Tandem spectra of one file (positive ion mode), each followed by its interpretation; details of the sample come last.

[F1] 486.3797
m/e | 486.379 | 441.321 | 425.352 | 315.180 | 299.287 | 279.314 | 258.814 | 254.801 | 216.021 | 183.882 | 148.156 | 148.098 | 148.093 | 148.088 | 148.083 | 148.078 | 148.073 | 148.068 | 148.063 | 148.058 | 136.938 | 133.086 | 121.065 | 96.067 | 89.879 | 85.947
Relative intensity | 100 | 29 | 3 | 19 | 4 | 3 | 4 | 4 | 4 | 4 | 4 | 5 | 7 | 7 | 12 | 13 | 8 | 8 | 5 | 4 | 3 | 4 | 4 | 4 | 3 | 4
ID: The ion is C27H52NO6+. This scan alone may not settle the call. Observed at 15.2 min.

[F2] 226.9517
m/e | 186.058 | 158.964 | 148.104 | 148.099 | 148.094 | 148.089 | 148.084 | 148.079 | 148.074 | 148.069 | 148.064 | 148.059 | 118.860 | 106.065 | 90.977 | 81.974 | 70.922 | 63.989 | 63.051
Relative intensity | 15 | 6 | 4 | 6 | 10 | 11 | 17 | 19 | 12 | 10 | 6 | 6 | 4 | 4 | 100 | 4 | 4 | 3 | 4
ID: Reads as salt cluster ion (C3H3O6Na4+). Observed at 15.3 min.

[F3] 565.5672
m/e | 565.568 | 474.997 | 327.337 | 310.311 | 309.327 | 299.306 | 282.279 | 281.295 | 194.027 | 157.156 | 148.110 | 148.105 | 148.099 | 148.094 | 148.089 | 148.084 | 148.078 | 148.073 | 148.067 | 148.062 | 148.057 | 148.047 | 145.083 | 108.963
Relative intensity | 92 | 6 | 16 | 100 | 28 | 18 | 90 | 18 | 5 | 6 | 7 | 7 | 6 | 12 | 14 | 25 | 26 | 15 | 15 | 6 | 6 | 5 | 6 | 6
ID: Tentatively N-[2-(hexadecanoylamino)ethyl]octadecanamide, CCCCCCCCCCCCCCCCCC(=O)NCCNC(=O)CCCCCCCCCCCCCCC or a related isomer (C36H72N2O2, [M+H]+). Observed at 15.9 min.
Peak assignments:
- m/z 565.568 C36H73N2O2+ precursor
- m/z 327.337 C20H43N2O+
- m/z 310.311 C20H40NO+
- m/z 309.327 C20H41N2+
- m/z 299.306 C18H39N2O+
- m/z 282.279 C18H36NO+
- m/z 281.295 C18H37N2+
Ranked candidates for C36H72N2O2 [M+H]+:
- 0.34 N-[2-(hexadecanoylamino)ethyl]octadecanamide, CCCCCCCCCCCCCCCCCC(=O)NCCNC(=O)CCCCCCCCCCCCCCC
- 0.07 N-[4-(hexadecanoylamino)butyl]hexadecanamide, CCCCCCCCCCCCCCCC(=O)NCCCCNC(=O)CCCCCCCCCCCCCCC
- 0.59 none of these

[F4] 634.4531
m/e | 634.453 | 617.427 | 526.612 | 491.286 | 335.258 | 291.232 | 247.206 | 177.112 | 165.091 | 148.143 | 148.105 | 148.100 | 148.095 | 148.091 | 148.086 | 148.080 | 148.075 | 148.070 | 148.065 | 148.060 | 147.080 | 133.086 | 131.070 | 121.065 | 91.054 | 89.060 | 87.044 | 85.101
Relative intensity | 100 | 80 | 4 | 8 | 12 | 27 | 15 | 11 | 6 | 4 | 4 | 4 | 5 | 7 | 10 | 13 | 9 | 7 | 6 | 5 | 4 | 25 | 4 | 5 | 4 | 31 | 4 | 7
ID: Tentatively Nonoxynol-9, CCCCCCCCCc1ccc(OCCOCCOCCOCCOCCOCCOCCOCCOCCO)cc1 (C33H60O10, [M+NH4]+). Likely class: Phenol ethers. Observed at 15.2 min.
Peak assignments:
- m/z 634.453 C33H64NO10+ precursor
- m/z 617.427 C33H61O10+ loss of NH3
- m/z 491.286 C24H43O10+ loss of C9H21N
- m/z 335.258 C21H35O3+
- m/z 291.232 C19H31O2+
- m/z 247.206 C17H27O+
- m/z 177.112 C8H17O4+
- m/z 165.091 C10H13O2+
- m/z 147.080 C10H11O+
- m/z 133.086 C6H13O3+
- m/z 131.070 C6H11O3+
- m/z 121.065 C8H9O+
- m/z 91.054 C7H7+
- m/z 89.060 C4H9O2+
- m/z 87.044 C4H7O2+
- m/z 85.101 C6H13+
Ranked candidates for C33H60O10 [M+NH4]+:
- 0.64 Nonoxynol-9, CCCCCCCCCc1ccc(OCCOCCOCCOCCOCCOCCOCCOCCOCCO)cc1
- 0.07 CCCCCCC(C)(C)c1ccc(OCCOCCOCCOCCOCCOCCOCCOCCOCCO)cc1
- 0.06 CCC(C)CCC(CC)c1ccc(OCCOCCOCCOCCOCCOCCOCCOCCOCCO)cc1
- 0.04 CCC(C)CC(C)(CC)c1ccc(OCCOCCOCCOCCOCCOCCOCCOCCOCCO)cc1
- 0.19 none of these

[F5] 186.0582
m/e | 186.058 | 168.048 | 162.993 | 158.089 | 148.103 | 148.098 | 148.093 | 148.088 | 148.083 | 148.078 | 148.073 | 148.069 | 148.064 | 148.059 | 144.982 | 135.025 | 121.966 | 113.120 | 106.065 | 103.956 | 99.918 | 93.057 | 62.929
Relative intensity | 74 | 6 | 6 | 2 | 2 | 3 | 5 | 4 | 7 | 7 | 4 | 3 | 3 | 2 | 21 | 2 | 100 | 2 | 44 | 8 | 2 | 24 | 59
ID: Reads as metal adduct ion. Observed at 15.8 min.

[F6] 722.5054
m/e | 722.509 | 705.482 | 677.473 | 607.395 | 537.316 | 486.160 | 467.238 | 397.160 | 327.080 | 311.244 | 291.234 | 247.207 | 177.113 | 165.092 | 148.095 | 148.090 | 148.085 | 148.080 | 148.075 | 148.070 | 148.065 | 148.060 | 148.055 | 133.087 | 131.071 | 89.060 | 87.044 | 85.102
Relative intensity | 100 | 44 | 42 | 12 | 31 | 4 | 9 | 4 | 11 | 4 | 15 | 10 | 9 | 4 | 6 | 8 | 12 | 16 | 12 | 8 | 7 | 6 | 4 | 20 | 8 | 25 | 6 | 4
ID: Low-mass fragments fit 89.060 C4H9O2+, 87.044 C4H7O2+, 85.102 C6H13+. Often a marker: 89.060 (polyethylene glycol unit); isomers are possible. Observed at 15.2 min.

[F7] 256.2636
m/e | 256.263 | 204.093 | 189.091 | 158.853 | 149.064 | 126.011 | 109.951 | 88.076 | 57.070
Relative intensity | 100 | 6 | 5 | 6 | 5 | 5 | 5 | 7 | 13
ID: Likely formula C16H33NO ([M+H]+, ion C16H34NO+). Observed at 15.6 min.

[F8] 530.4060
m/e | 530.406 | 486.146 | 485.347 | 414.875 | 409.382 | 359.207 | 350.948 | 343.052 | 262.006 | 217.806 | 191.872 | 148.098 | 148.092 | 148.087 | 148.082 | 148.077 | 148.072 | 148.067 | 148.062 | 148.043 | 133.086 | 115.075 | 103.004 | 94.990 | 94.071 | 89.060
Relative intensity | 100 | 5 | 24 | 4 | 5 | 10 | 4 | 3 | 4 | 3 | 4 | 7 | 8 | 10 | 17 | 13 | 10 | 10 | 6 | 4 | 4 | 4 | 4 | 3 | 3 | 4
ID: Losses from the precursor: C2H7N to 485.347. Low-mass fragments fit 133.086 C6H13O3+, 115.075 C6H11O2+, 89.060 C4H9O2+. Often a marker: 133.086 (polyethylene glycol unit); isomers are possible. Observed at 15.2 min.

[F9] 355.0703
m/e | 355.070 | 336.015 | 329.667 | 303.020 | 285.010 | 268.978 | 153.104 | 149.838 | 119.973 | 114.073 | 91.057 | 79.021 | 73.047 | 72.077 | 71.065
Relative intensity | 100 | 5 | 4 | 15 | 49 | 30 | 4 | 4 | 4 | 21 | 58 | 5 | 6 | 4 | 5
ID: Reads as siloxane background ion. Observed at 15.6 min.

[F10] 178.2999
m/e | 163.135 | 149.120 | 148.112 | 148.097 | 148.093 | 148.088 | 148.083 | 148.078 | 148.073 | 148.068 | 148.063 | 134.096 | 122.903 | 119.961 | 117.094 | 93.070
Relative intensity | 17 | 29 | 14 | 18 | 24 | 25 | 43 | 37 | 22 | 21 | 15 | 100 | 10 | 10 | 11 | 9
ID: Unknown. Observed at 15.3 min.

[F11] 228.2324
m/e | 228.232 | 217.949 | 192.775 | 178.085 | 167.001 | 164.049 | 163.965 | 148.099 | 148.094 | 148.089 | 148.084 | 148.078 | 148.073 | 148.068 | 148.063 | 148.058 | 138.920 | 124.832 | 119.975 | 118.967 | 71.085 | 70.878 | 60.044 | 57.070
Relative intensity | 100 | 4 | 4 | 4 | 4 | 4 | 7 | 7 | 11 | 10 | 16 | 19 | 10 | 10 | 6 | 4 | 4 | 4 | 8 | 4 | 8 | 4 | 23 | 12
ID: Likely formula C14H29NO ([M+H]+, ion C14H30NO+). Observed at 15.3 min.

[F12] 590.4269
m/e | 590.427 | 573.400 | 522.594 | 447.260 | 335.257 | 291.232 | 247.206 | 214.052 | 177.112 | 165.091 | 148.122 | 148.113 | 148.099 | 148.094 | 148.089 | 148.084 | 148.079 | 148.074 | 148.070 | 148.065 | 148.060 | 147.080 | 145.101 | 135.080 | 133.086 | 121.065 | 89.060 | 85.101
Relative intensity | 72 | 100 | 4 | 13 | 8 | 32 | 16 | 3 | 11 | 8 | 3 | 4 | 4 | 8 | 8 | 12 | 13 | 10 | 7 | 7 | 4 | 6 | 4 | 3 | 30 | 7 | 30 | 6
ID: Tentatively CCCCCCCCCc1ccc(OCCOCCOCCOCCOCCOCCOCCOCCO)cc1 (C31H56O9, [M+NH4]+). Likely class: Phenol ethers. Observed at 15.2 min.
Peak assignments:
- m/z 590.427 C31H60NO9+ precursor
- m/z 573.400 C31H57O9+ loss of NH3
- m/z 447.260 C22H39O9+ loss of C9H21N
- m/z 291.232 C19H31O2+
- m/z 247.206 C17H27O+
- m/z 165.091 C10H13O2+
- m/z 147.080 C10H11O+
- m/z 145.101 C11H13+
- m/z 121.065 C8H9O+
- m/z 85.101 C6H13+
Ranked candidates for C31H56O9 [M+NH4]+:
- 0.52 CCCCCCCCCc1ccc(OCCOCCOCCOCCOCCOCCOCCOCCO)cc1
- 0.03 CCCCC(CCCC)c1ccc(OCCOCCOCCOCCOCCOCCOCCOCCO)cc1
- 0.45 none of these

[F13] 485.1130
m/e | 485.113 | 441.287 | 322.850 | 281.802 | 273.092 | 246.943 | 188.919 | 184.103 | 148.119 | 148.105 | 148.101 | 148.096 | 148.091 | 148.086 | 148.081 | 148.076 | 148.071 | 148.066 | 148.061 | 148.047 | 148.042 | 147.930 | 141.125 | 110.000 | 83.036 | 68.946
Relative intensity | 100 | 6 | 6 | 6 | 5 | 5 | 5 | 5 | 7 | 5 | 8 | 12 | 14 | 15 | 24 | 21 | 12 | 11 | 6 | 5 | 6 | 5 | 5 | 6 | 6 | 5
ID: Best ion formula, uncertain: C23H21F3N2NaO3S+. Another ion of the same compound would help confirm this. Observed at 15.3 min.
Peak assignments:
- m/z 485.113 C23H21F3N2NaO3S+ precursor
- m/z 148.042 C5H10NO2S+

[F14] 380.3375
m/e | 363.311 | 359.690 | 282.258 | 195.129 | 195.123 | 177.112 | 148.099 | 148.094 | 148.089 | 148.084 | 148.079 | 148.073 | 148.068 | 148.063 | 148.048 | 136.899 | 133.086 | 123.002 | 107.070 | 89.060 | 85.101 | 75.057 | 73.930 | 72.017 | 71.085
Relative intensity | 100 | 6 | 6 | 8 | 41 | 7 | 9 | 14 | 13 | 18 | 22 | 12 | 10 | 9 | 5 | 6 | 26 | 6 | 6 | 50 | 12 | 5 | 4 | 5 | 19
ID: Tentatively 3,6,9,12-Tetraoxatetracosan-1-ol, CCCCCCCCCCCCOCCOCCOCCOCCO or a related isomer (C20H42O5, [M+NH4]+). Likely class: Organooxygen compounds. Observed at 15.4 min.
Peak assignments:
- m/z 363.311 C20H43O5+ loss of NH3
- m/z 195.123 C8H19O5+ loss of C12H27N
- m/z 107.070 C4H11O3+
- m/z 85.101 C6H13+
- m/z 71.085 C5H11+
Ranked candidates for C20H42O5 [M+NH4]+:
- 0.52 3,6,9,12-Tetraoxatetracosan-1-ol, CCCCCCCCCCCCOCCOCCOCCOCCO
- 0.04 2-[2-[2-[2-(2-methylundecoxy)ethoxy]ethoxy]ethoxy]ethanol, CCCCCCCCCC(C)COCCOCCOCCOCCO
- 0.44 none of these

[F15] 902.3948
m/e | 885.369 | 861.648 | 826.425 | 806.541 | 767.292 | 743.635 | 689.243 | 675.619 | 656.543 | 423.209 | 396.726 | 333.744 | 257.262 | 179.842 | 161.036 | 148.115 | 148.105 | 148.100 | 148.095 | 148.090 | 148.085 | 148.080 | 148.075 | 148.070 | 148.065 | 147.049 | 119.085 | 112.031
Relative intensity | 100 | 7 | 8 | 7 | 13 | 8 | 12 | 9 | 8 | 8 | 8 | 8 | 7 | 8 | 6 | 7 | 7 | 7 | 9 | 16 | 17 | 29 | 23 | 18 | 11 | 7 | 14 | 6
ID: Best ion formula, uncertain: C53H62NO8P2+. Another ion of the same compound would help confirm this. Observed at 15.9 min.
Peak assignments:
- m/z 885.369 C53H59O8P2+ loss of NH3
- m/z 767.292 C47H47NO5P2+•
- m/z 689.243 C38H43O8P2+
- m/z 423.209 C26H32O3P+
- m/z 161.036 C6H10O3P+
- m/z 119.085 C9H11+

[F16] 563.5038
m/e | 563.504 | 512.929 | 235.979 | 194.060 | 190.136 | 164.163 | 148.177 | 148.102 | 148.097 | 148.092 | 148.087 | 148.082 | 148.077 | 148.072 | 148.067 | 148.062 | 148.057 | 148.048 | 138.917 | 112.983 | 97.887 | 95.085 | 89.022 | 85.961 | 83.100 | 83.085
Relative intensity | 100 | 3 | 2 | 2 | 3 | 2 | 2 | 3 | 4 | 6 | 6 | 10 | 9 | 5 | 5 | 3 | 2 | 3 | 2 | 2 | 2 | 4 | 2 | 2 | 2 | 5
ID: Low-mass fragments fit 95.085 C7H11+, 83.085 C6H11+. Observed at 15.4 min.

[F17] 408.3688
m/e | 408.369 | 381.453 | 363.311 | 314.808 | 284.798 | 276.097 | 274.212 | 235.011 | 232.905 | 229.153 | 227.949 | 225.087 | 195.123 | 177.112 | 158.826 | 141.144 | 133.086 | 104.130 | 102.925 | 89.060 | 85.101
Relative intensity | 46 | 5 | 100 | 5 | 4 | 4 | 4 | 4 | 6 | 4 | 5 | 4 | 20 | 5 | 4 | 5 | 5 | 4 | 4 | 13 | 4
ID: Best ion formula, uncertain: C22H50NO5+. Observed at 15.4 min.
Peak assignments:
- m/z 408.369 C22H50NO5+ precursor
- m/z 363.311 C20H43O5+ loss of C2H7N
- m/z 195.123 C8H19O5+
- m/z 85.101 C6H13+
Ranked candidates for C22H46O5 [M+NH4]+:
- 0.34 2-[2-[2-(2-tetradecoxyethoxy)ethoxy]ethoxy]ethanol, CCCCCCCCCCCCCCOCCOCCOCCOCCO
- 0.66 none of these

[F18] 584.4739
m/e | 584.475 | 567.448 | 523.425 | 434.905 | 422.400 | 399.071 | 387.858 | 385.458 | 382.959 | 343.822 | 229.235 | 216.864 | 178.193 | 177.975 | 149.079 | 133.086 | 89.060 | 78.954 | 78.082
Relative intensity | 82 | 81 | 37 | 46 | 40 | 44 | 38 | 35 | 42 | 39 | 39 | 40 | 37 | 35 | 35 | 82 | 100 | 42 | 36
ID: Best ion formula, uncertain: C30H66NO9+. Observed at 15.8 min.

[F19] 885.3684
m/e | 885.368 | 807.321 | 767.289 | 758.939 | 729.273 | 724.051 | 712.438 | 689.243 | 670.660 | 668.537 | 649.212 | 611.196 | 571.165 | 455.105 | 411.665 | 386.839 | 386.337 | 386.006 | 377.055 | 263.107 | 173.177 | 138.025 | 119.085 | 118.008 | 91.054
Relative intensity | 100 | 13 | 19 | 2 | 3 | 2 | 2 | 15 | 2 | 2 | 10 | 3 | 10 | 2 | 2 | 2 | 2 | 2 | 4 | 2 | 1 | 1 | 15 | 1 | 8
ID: Tentatively CC(C)(c1ccccc1)c1ccc(OP2(=O)OCC3(CO2)COP(=O)(Oc2ccc(C(C)(C)c4ccccc4)cc2C(C)(C)c2ccccc2)OC3)c(C(C)(C)c2ccccc2)c1 (C53H58O8P2, [M+H]+). Observed at 15.9 min.
Peak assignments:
- m/z 885.368 C53H59O8P2+ precursor
- m/z 807.321 C47H53O8P2+ loss of C6H6
- m/z 729.273 C41H47O8P2+ loss of C12H12
- m/z 455.105 C27H20O5P+
- m/z 377.055 C14H19O8P2+
- m/z 263.107 C18H15O2+
- m/z 119.085 C9H11+
- m/z 91.054 C7H7+
Ranked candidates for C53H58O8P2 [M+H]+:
- 0.68 CC(C)(c1ccccc1)c1ccc(OP2(=O)OCC3(CO2)COP(=O)(Oc2ccc(C(C)(C)c4ccccc4)cc2C(C)(C)c2ccccc2)OC3)c(C(C)(C)c2ccccc2)c1
- 0.32 none of these

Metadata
Organism: Escherichia coli
Acquired on: Orbitrap Fusion Lumos
Preparation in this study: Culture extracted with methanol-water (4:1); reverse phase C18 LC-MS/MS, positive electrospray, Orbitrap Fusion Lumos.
Bile acid set: unconjugated (CD)
Strain: BL21(DE3)
Genotype: expressing Bifidobacterium bile salt hydrolase
Extract: methanol-water (4:1)
Material: bacterial culture
Treatment: cholic acid and deoxycholic acid
Method: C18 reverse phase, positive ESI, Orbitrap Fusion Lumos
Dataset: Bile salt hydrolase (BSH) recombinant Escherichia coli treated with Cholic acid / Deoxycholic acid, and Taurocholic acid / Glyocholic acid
